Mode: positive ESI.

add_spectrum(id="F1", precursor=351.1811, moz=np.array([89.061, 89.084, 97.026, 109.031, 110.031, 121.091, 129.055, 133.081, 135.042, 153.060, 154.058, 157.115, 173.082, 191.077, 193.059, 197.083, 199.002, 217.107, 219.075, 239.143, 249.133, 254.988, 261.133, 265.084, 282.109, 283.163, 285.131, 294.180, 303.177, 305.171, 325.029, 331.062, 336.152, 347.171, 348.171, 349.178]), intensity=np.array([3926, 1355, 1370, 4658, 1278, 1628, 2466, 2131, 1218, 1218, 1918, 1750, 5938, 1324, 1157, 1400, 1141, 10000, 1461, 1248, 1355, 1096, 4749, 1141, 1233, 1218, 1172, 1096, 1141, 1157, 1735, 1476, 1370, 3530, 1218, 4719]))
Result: Ion formula probably C19H27O6+. This spectrum alone may not be enough to confirm it. Some main peaks are unassigned, so the spectrum may be mixed. RT 171 s.

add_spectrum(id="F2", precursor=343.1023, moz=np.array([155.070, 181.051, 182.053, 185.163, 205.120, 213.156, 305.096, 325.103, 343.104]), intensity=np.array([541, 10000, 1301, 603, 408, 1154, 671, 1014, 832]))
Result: Ion C15H19O9+, likely [M+H]+ of C15H18O9; structure open. This scan alone may not settle the call. RT 173 s.
Annotated peaks: m/z 343.104 C15H19O9+ (precursor); m/z 181.051 C9H9O4+; m/z 155.070 C8H11O3+

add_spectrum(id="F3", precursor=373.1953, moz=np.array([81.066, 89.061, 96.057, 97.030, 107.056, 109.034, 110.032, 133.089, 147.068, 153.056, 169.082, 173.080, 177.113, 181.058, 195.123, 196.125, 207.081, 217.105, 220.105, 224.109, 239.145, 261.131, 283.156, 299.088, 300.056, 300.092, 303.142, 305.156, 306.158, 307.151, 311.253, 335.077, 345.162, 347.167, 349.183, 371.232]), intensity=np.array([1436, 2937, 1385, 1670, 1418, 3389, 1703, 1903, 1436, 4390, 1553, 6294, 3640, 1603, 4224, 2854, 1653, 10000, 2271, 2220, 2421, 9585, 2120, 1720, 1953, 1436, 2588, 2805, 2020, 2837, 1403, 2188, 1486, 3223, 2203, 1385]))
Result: Losses from the precursor: C2H4 to 345.162. Fragments with one fitting formula: 89.061 C4H9O2+. RT 176 s.

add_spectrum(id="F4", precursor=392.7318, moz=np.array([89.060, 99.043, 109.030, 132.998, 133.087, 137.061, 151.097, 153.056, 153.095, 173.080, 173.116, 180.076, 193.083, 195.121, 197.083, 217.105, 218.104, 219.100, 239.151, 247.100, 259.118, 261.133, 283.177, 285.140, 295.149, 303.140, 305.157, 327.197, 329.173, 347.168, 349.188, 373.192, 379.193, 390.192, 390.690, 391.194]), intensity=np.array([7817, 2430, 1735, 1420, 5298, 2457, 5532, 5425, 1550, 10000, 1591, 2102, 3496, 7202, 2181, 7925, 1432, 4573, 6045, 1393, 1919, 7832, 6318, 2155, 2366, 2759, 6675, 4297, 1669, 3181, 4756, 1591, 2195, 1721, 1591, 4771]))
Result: Fragments with one fitting formula: 89.060 C4H9O2+. RT 176 s.

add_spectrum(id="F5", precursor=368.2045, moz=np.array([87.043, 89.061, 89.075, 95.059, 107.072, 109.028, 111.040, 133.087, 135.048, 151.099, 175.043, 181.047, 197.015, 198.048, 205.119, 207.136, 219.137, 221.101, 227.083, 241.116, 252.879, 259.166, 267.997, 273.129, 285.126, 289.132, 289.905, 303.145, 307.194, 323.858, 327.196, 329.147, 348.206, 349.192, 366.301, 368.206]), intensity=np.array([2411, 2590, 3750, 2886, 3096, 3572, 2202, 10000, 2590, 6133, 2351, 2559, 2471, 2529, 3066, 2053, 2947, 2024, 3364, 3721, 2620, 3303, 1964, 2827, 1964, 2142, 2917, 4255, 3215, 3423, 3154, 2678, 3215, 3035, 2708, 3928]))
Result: Fragments with one fitting formula: 89.061 C4H9O2+, 87.043 C4H7O2+. RT 176 s.

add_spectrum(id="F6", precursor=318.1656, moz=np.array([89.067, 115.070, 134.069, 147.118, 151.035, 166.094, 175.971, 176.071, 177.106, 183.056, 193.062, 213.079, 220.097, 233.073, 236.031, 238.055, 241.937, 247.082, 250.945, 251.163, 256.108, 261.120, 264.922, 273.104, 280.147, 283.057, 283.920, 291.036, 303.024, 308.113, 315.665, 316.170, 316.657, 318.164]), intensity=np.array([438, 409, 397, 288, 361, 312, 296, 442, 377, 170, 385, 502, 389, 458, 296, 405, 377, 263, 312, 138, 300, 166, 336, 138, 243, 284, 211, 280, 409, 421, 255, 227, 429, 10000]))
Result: Ion formula probably C16H25NNaO4+. This ion alone may not settle the call. RT 177 s.

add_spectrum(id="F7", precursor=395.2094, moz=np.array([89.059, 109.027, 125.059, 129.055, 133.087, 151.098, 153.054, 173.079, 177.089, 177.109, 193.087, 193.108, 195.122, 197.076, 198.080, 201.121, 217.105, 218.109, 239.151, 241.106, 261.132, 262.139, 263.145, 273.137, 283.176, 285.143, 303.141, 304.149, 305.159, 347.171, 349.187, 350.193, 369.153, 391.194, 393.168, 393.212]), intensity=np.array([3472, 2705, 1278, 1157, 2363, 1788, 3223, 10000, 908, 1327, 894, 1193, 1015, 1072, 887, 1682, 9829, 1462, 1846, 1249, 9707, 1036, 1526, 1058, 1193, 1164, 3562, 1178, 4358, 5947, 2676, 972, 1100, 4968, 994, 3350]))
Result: Losses from the precursor: C3H9NO2 to 304.149. Fragments with one fitting formula: 89.059 C4H9O2+. RT 177 s.

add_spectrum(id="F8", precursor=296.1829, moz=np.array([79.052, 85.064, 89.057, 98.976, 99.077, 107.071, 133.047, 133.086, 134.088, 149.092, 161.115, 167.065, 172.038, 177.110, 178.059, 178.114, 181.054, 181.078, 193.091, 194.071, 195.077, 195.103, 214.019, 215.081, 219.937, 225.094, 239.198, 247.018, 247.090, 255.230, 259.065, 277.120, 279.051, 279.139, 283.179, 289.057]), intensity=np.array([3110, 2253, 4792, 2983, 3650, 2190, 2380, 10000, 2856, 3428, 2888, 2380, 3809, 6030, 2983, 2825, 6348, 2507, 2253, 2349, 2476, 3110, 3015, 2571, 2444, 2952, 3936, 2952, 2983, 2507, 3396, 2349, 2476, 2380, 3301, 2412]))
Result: Ion formula probably C16H26NO4+. This scan alone may not settle the call. Some main peaks are unassigned, so the spectrum may be mixed. RT 178 s.

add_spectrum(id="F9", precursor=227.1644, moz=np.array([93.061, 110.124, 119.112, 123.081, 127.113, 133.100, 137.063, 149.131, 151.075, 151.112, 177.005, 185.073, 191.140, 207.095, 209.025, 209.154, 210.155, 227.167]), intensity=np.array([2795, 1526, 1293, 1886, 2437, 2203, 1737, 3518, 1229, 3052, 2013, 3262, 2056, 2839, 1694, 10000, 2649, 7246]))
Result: Ion formula probably C13H23O3+. RT 180 s.

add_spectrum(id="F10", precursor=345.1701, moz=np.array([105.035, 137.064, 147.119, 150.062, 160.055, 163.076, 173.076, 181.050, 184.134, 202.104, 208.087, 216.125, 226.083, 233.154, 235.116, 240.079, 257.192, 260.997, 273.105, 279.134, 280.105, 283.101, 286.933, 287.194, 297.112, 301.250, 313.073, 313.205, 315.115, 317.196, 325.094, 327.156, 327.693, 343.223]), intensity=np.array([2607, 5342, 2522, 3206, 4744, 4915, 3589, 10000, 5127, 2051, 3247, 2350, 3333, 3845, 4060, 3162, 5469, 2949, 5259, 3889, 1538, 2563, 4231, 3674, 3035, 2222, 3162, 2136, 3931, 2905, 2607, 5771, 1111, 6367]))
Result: Ion formula probably C20H25O5+. Some main peaks are unassigned, so the spectrum may be mixed. RT 180 s.

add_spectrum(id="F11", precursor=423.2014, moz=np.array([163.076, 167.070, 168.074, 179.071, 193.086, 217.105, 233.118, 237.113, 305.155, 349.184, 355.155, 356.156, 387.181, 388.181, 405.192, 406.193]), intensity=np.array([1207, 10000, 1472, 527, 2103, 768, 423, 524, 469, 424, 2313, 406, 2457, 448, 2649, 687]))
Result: [M+H]+ of C22H30O8; best candidate, uncertain: 5,5'-Dimethoxysecoisolariciresinol, COc1cc(CC(CO)C(CO)Cc2cc(OC)c(O)c(OC)c2)cc(OC)c1O. Likely class: Dibenzylbutane lignans. RT 182 s.
Structure candidates for C22H30O8 [M+H]+, most likely first: 5,5'-Dimethoxysecoisolariciresinol, COc1cc(CC(CO)C(CO)Cc2cc(OC)c(O)c(OC)c2)cc(OC)c1O, p=0.56; none of these, p=0.44
Annotated peaks: m/z 405.192 C22H29O7+ (loss of H2O); m/z 387.181 C22H27O6+ (loss of 2 H2O); m/z 355.155 C21H23O5+ (loss of CH8O3); m/z 305.155 C21H21O2+; m/z 237.113 C13H17O4+; m/z 233.118 C14H17O3+; m/z 217.105 C10H17O5+; m/z 193.086 C11H13O3+; m/z 179.071 C10H11O3+; m/z 167.070 C9H11O3+; m/z 163.076 C10H11O2+

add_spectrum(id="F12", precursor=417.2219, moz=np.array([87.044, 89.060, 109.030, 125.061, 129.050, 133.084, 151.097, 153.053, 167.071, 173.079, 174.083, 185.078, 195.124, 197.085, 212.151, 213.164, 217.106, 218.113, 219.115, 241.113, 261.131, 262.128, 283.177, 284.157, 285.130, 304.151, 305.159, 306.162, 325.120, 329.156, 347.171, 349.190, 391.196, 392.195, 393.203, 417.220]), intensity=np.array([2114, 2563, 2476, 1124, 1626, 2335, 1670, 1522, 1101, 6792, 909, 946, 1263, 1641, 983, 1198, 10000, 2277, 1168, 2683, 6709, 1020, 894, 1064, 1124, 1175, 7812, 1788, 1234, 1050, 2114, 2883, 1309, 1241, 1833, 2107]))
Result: Fragments with one fitting formula: 125.061 C7H9O2+, 89.060 C4H9O2+, 87.044 C4H7O2+. Formula candidates: C19H33N2O8+, score 0.13. RT 182 s.

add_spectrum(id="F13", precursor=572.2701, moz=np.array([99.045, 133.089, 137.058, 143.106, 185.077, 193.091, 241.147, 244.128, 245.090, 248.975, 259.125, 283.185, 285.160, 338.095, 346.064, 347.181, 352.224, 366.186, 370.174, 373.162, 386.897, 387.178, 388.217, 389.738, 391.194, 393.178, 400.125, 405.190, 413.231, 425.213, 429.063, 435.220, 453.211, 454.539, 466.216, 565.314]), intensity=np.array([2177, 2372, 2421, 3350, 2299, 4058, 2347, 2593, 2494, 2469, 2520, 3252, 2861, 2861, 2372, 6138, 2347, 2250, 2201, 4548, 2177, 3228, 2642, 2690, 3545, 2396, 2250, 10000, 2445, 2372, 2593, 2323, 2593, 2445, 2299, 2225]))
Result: Ion formula probably C27H42NO12+. This scan alone may not settle the call. RT 183 s.
Annotated peaks: m/z 453.211 C23H33O9+; m/z 435.220 C20H35O10+; m/z 425.213 C22H33O8+; m/z 413.231 C25H33O5+; m/z 405.190 C22H29O7+; m/z 400.125 C17H22NO10+; m/z 393.178 C17H29O10+; m/z 388.217 C15H34NO10+; m/z 370.174 C14H28NO10+; m/z 143.106 C8H15O2+; m/z 137.058 C8H9O2+; m/z 99.045 C5H7O2+

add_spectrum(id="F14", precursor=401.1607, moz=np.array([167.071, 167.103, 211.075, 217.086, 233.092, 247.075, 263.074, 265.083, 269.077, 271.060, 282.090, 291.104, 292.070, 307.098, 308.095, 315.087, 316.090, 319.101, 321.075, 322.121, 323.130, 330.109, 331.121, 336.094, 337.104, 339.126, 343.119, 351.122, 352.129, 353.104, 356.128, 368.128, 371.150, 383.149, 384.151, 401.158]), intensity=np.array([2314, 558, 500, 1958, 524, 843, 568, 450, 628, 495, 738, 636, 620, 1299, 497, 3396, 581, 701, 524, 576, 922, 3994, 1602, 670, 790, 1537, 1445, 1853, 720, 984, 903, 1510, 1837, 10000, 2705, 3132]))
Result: [M+H-H2O]+ of C22H26O8; probably syringaresinol, COc1cc(C2OCC3C(c4cc(OC)c(O)c(OC)c4)OCC23)cc(OC)c1O or a near isomer. RT 184 s.
Structure candidates for C22H26O8 [M+H-H2O]+, most likely first: syringaresinol, COc1cc(C2OCC3C(c4cc(OC)c(O)c(OC)c4)OCC23)cc(OC)c1O, p=0.49; none of these, p=0.51
Annotated peaks: m/z 401.158 C22H25O7+ (precursor); m/z 383.149 C22H23O6+ (loss of H2O); m/z 371.150 C21H23O6+ (loss of CH2O); m/z 353.104 C20H17O6+ (loss of C2H8O); m/z 351.122 C21H19O5+ (loss of CH6O2); m/z 343.119 C19H19O6+ (loss of C3H6O); m/z 339.126 C20H19O5+ (loss of C2H6O2); m/z 337.104 C20H17O5+ (loss of C2H8O2); m/z 331.121 C18H19O6+ (loss of C4H6O); m/z 323.130 C20H19O4+ (loss of C2H6O3); m/z 321.075 C19H13O5+ (loss of C3H12O2); m/z 315.087 C17H15O6+ (loss of C5H10O); m/z 307.098 C19H15O4+ (loss of C3H10O3); m/z 291.104 C19H15O3+; m/z 271.060 C15H11O5+; m/z 265.083 C17H13O3+; m/z 217.086 C13H13O3+; m/z 211.075 C14H11O2+; m/z 167.071 C9H11O3+

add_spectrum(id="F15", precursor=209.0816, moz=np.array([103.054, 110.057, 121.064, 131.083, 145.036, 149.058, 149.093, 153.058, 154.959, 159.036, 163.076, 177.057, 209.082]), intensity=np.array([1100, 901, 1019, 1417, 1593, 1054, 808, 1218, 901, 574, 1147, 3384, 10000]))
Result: The ion is C11H13O4+. RT 185 s.

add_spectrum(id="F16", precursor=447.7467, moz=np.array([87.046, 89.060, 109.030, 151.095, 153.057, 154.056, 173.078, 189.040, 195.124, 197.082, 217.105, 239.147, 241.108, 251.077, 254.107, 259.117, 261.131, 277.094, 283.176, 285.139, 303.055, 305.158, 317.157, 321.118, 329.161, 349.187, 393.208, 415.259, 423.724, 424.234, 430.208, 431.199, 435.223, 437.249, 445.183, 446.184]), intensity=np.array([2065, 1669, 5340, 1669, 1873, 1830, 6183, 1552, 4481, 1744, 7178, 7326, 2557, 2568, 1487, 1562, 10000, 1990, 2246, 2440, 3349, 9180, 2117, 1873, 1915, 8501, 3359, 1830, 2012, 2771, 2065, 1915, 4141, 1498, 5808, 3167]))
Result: Fragments with one fitting formula: 89.060 C4H9O2+, 87.046 C4H7O2+. RT 186 s.

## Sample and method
Organism or sample type: Homo sapiens
Mass spectrometer: maXis
Preparation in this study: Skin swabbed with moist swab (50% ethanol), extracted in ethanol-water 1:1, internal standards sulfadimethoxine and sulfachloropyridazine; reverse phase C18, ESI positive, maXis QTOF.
This injection: method: C18 reverse phase, ESI positive, maXis; material: facial skin swab; clinical group: healthy; extract: ethanol-water 1:1
Title: Shiseido skin samples
Tags: skin, beauty products
